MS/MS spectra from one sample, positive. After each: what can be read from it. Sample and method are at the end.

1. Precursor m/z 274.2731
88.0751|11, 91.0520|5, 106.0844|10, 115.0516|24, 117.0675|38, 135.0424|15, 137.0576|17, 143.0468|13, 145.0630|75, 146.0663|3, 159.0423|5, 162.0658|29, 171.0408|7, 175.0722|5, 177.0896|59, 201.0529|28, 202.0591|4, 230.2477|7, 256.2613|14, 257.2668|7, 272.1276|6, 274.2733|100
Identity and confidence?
The ion is C16H36NO2+. Much of the strong signal is not assigned to this ion. Retention time: 4.5 min.

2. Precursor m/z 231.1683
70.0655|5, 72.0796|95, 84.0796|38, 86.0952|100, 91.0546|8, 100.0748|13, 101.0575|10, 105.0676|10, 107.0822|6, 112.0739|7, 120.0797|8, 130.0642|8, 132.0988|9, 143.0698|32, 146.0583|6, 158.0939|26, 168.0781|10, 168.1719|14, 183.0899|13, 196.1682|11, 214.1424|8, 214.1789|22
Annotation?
Likely formula C11H22N2O3 ([M+H]+, ion C11H23N2O3+). Likely class: Carboxylic acids and derivatives. (p = 0.77). Retention time: 2.7 min.
Possible structures for C11H22N2O3 [M+H]+ (probability): Valylleucine, CC(C)CC(NC(=O)C(N)C(C)C)C(=O)O, p=0.10; Leucylvaline, CC(C)CC(N)C(=O)NC(C(=O)O)C(C)C, p=0.04; something else, p=0.86
Peak assignments: 70.0655 = C4H8N+; 72.0796 = C4H10N+; 84.0796 = C5H10N+; 86.0952 = C5H12N+; 91.0546 = C7H7+; 100.0748 = C5H10NO+; 101.0575 = C5H9O2+; 105.0676 = C8H9+; 112.0739 = C6H10NO+; 120.0797 = C8H10N+; 143.0698 = C7H11O3+ (C4H12N2 lost); 214.1424 = C11H20NO3+ (NH3 lost)

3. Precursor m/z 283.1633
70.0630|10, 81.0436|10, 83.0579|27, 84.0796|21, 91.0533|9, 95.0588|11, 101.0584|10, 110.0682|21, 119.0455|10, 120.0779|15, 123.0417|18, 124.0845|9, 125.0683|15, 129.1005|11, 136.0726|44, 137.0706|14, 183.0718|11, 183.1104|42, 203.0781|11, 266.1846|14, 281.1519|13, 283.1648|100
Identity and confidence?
Ion formula probably C14H23N2O4+. The call may need more than this one scan. (p = 0.66). Retention time: 0.7 min.
Peak assignments: 70.0630 = C4H8N+; 81.0436 = C4H5N2+; 84.0796 = C5H10N+; 91.0533 = C7H7+; 95.0588 = C5H7N2+; 101.0584 = C5H9O2+; 123.0417 = C7H7O2+; 125.0683 = C6H9N2O+; 129.1005 = C6H13N2O+; 137.0706 = C7H9N2O+; 183.1104 = C9H15N2O2+; 203.0781 = C11H11N2O2+ (C3H12O2 lost); 283.1648 = C14H23N2O4+ precursor

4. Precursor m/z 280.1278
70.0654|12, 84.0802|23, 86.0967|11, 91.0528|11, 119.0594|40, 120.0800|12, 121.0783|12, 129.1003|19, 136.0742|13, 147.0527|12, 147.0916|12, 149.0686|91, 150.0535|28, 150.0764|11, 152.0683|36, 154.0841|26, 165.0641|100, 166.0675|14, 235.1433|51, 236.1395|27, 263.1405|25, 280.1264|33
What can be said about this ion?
Ion formula probably C13H18N3O4+. A better scan would help confirm this. (p = 0.85). Retention time: 2.2 min.
Possible structures for C13H17N3O4 [M+H]+ (probability): Cc1ncc(CO)c(C=NN2CCCC2C(=O)O)c1O (in silico), p=0.10; something else, p=0.90
Peak assignments: 70.0654 = C4H8N+; 84.0802 = C5H10N+; 86.0967 = C5H12N+; 91.0528 = C7H7+; 119.0594 = C7H7N2+; 120.0800 = C8H10N+; 129.1003 = C6H13N2O+; 136.0742 = C8H10NO+; 147.0527 = C8H7N2O+; 149.0686 = C8H9N2O+; 150.0535 = C8H8NO2+; 152.0683 = C8H10NO2+; 154.0841 = C8H12NO2+; 165.0641 = C8H9N2O2+; 280.1264 = C13H18N3O4+ precursor

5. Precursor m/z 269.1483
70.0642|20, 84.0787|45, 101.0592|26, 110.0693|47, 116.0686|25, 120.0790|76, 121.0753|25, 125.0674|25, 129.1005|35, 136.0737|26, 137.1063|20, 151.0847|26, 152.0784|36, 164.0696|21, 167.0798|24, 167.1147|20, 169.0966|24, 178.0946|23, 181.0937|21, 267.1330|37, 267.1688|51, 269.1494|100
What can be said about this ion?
Losses from the precursor: C5H8O4 to 137.1063. Low-mass fragments fit 137.1063 C8H13N2+, 116.0686 C5H10NO2+, 84.0787 C5H10N+, 70.0642 C4H8N+. Commonly read as 84.0787 (lysine or pipecolate immonium), 70.0642 (proline immonium), though other structures fit. No formula scored well. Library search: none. Retention time: 0.7 min.

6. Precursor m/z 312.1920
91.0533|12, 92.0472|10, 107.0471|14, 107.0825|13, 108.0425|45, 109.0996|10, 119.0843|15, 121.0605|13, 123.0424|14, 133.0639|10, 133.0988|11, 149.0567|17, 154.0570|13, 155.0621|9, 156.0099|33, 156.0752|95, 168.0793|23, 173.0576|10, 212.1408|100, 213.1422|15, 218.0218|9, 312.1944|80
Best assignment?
Low-mass fragments fit 119.0843 C9H11+, 91.0533 C7H7+. No formula scored well. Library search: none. Retention time: 3.8 min.

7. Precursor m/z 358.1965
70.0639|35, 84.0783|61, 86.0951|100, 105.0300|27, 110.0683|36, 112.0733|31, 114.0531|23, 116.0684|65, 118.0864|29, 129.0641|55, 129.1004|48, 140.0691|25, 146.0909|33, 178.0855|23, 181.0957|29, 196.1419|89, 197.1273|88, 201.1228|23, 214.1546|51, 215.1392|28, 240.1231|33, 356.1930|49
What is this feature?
Losses from the precursor: C6H10O5 to 196.1419. Low-mass fragments fit 116.0684 C5H10NO2+, 86.0951 C5H12N+, 70.0639 C4H8N+. Commonly read as 86.0951 (leucine or isoleucine immonium), 70.0639 (proline immonium), though other structures fit. Formula candidates: C16H28N3O6+, score 0.08. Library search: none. Retention time: 1.6 min.

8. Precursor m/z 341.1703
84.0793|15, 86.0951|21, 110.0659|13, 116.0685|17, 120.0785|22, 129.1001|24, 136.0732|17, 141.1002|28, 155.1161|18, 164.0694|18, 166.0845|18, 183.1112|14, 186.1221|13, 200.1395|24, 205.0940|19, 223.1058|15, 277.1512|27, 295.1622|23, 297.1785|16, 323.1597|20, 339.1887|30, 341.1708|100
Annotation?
Losses from the precursor: CO2 to 297.1785, CH2O2 to 295.1622, CH2O2 + H2O to 277.1512. Low-mass fragments fit 116.0685 C5H10NO2+, 86.0951 C5H12N+, 84.0793 C5H10N+. Commonly read as 86.0951 (leucine or isoleucine immonium), 84.0793 (lysine or pipecolate immonium), though other structures fit. No formula scored well. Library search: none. Retention time: 2.2 min.

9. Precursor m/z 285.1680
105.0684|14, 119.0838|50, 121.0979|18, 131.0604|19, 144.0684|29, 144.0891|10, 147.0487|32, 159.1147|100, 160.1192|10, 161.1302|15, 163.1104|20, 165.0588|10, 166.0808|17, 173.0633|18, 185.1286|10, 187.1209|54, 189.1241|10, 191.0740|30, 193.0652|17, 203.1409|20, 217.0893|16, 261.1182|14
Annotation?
Likely formula C15H24O5 ([M+H]+, ion C15H25O5+). Much of the strong signal is not assigned to this ion. Retention time: 3.0 min.

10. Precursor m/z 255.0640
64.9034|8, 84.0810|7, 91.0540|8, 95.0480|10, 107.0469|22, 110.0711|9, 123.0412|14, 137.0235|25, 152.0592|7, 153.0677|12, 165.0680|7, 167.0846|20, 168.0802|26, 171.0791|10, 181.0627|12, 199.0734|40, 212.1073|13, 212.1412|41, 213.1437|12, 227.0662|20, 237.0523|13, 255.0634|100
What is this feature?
Losses from the precursor: H2O to 237.0523, CO to 227.0662, C2H2O3 to 181.0627. Low-mass fragments fit 91.0540 C7H7+, 84.0810 C5H10N+. Commonly read as 91.0540 (benzyl or tropylium), 84.0810 (lysine or pipecolate immonium), though other structures fit. No formula scored well. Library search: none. Retention time: 3.5 min.

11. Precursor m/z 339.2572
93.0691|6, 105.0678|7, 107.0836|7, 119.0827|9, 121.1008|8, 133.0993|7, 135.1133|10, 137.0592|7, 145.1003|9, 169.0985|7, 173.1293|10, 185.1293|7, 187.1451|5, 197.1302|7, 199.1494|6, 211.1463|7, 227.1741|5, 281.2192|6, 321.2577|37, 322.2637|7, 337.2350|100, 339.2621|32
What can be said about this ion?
Low-mass fragments fit 121.1008 C9H13+, 93.0691 C7H9+. No formula scored well. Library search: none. Retention time: 5.2 min.

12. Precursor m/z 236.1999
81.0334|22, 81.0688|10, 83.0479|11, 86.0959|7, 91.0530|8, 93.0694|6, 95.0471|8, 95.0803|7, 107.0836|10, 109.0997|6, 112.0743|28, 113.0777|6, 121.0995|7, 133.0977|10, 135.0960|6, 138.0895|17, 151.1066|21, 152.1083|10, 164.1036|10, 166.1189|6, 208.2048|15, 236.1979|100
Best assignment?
Likely the lipid FA 10:2 amide of piperidine (C15H25NO, [M+H]+). (p = 0.73). Retention time: 5.5 min.
Peak assignments: 81.0334 = C5H5O+; 81.0688 = C6H9+; 83.0479 = C5H7O+; 86.0959 = C5H12N+; 91.0530 = C7H7+; 93.0694 = C7H9+; 95.0471 = C6H7O+; 107.0836 = C8H11+; 109.0997 = C8H13+; 112.0743 = C6H10NO+; 121.0995 = C9H13+; 138.0895 = C8H12NO+ (C7H14 lost); 208.2048 = C14H26N+ (CO lost); 236.1979 = C15H26NO+ precursor

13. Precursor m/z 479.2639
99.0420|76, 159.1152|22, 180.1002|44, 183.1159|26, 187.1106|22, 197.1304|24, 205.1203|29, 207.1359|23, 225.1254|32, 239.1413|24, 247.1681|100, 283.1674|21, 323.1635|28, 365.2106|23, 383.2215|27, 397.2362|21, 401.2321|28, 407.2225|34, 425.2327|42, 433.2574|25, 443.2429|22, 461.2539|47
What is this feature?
Likely formula C26H38O8 ([M+H]+, ion C26H39O8+). (p = 0.83). Retention time: 3.7 min.
Possible structures for C26H38O8 [M+H]+ (probability): C=C1CC2C(C)(CCC(=O)O)C(C(C)(C)O)CCC2(C)C2C(=O)OC(C)(C(=O)OC)C(=O)C12C, p=0.19; C=C1CC2C(C)(CCC(=O)O)C(C(C)(C)O)CCC2(C)C2(C(=O)OC)C(=O)C(C)(O)C(=O)C12C, p=0.04; something else, p=0.77
Peak assignments: 99.0420 = C5H7O2+; 159.1152 = C12H15+; 183.1159 = C14H15+; 187.1106 = C13H15O+; 197.1304 = C15H17+; 205.1203 = C13H17O2+; 207.1359 = C13H19O2+; 225.1254 = C16H17O+; 239.1413 = C17H19O+; 247.1681 = C16H23O2+; 283.1674 = C19H23O2+; 365.2106 = C17H33O8+; 397.2362 = C25H33O4+ (CH6O4 lost); 433.2574 = C25H37O6+ (CH2O2 lost)

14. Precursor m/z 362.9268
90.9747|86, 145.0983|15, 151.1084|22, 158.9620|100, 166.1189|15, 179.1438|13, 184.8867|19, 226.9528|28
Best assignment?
Likely salt cluster ion: C2H9O10SNa6+. (p = 0.97). Retention time: 7.4 min.

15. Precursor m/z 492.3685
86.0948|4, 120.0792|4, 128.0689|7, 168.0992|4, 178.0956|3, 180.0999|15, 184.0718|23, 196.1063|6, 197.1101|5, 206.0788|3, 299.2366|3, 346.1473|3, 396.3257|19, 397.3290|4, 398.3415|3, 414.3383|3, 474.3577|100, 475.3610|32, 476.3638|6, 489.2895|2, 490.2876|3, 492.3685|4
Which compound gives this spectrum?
Likely formula C29H49NO5 ([M+H]+, ion C29H50NO5+). Retention time: 3.5 min.

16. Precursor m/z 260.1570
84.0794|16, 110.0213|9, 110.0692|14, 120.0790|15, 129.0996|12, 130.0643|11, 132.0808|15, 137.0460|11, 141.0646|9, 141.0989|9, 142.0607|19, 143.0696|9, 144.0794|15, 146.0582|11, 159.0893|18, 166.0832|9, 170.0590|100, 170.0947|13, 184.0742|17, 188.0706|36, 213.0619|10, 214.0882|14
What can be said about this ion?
Low-mass fragments fit 84.0794 C5H10N+. Commonly read as 84.0794 (lysine or pipecolate immonium), though other structures fit. No formula scored well. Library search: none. Retention time: 1.5 min.

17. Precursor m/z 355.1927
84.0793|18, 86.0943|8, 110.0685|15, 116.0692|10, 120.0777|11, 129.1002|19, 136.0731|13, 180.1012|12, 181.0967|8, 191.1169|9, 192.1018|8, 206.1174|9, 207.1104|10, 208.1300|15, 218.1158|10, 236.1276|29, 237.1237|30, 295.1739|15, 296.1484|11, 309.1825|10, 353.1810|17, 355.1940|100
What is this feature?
Low-mass fragments fit 116.0692 C5H10NO2+, 86.0943 C5H12N+, 84.0793 C5H10N+. Commonly read as 86.0943 (leucine or isoleucine immonium), 84.0793 (lysine or pipecolate immonium), though other structures fit. No formula scored well. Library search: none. Retention time: 1.2 min.

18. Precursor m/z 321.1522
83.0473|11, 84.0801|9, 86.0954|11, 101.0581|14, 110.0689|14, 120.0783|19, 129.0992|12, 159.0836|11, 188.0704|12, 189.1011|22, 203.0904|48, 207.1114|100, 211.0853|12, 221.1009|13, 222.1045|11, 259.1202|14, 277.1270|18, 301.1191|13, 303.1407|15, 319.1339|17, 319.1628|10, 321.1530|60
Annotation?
Losses from the precursor: H2O to 303.1407. Low-mass fragments fit 86.0954 C5H12N+, 84.0801 C5H10N+. No formula scored well. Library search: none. Retention time: 1.4 min.

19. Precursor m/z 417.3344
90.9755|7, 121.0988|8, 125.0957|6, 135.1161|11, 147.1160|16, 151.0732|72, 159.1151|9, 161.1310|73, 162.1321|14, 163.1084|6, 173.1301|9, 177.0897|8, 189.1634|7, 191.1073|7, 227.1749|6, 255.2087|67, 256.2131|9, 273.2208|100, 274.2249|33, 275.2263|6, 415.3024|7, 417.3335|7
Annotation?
The ion is C27H45O3+. Likely class: Prenol lipids. (p = 1.00). Retention time: 7.1 min.
Peak assignments: 121.0988 = C9H13+; 125.0957 = C8H13O+; 135.1161 = C10H15+; 147.1160 = C11H15+; 151.0732 = C9H11O2+; 159.1151 = C12H15+; 161.1310 = C12H17+; 173.1301 = C13H17+; 177.0897 = C11H13O2+; 255.2087 = C19H27+; 417.3335 = C27H45O3+ precursor

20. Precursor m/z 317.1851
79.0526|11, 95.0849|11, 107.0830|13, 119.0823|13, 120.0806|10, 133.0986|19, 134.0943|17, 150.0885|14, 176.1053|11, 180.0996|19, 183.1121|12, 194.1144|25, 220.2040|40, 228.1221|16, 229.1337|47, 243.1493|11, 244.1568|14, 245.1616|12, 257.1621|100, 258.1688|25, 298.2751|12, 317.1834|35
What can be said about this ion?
Ion formula probably C18H25N2O3+. (p = 0.76). Retention time: 4.3 min.
Peak assignments: 79.0526 = C6H7+; 95.0849 = C7H11+; 107.0830 = C8H11+; 120.0806 = C8H10N+; 133.0986 = C10H13+; 134.0943 = C9H12N+; 150.0885 = C9H12NO+; 176.1053 = C11H14NO+; 180.0996 = C10H14NO2+; 183.1121 = C9H15N2O2+; 194.1144 = C11H16NO2+; 245.1616 = C15H21N2O+ (C3H4O2 lost); 257.1621 = C16H21N2O+ (C2H4O2 lost); 317.1834 = C18H25N2O3+ precursor

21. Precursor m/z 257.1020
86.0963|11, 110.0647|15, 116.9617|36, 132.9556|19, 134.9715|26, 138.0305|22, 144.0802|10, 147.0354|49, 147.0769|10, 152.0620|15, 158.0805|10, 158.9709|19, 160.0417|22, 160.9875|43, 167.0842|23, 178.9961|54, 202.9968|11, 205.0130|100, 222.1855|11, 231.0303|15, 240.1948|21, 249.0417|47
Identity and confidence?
Reads as metal adduct ion. (p = 0.71). Retention time: 2.9 min.

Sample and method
Species: Homo sapiens
Mass spectrometer: maXis
Sample metadata: method: positive polarity, maXis Q-TOF; material: homogenized human fecal material
Study: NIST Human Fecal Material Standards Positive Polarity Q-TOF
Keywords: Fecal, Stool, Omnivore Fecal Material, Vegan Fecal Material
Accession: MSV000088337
